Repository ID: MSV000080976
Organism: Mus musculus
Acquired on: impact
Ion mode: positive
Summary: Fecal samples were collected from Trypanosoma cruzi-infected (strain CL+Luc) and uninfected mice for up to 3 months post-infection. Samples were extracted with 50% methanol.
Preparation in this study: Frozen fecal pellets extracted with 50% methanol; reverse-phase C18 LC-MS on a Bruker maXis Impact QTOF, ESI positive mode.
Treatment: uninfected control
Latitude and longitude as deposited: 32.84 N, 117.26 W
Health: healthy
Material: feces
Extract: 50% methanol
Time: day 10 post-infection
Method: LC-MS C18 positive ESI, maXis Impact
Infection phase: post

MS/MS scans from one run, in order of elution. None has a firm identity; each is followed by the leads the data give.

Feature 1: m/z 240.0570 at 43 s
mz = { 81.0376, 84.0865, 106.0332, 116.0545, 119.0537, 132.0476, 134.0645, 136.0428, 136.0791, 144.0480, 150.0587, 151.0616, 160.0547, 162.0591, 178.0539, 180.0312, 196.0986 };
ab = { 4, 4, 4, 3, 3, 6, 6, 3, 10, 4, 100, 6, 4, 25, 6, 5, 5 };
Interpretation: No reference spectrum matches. Ranked ion formulas (unconfirmed): C7H14NO6S+ (score 0.13, explains 80%).

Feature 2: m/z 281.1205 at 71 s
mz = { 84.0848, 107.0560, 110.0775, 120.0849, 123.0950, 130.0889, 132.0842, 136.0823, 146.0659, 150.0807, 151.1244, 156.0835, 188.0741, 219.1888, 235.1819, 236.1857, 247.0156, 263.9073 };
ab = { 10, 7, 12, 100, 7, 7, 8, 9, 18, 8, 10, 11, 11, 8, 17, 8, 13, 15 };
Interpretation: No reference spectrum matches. Formula: undetermined.

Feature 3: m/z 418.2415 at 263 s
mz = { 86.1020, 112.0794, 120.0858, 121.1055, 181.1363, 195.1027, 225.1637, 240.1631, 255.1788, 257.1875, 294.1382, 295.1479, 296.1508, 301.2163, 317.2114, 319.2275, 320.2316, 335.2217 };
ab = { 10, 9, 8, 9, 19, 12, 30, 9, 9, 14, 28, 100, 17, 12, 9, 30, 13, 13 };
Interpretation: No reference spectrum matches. Formula: undetermined.

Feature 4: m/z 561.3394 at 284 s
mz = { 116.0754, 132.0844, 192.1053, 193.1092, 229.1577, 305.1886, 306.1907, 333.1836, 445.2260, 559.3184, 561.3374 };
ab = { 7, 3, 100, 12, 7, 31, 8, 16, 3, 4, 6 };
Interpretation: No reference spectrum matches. Ranked ion formulas (unconfirmed): C31H49N2O5S+ (score 0.09, explains 77%).

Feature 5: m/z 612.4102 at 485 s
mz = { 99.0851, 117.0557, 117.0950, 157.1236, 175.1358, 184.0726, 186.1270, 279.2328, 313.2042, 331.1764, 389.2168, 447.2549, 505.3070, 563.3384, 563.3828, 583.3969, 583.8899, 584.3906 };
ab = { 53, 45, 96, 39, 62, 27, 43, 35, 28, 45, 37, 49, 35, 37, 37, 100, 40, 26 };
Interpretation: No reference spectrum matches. Formula: undetermined.

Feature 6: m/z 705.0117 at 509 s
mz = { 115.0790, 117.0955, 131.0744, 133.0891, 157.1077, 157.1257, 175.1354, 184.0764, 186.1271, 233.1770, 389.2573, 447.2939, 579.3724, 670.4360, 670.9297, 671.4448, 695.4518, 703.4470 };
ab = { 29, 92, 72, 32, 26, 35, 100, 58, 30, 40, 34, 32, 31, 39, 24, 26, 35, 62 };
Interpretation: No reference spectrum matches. Formula: undetermined.
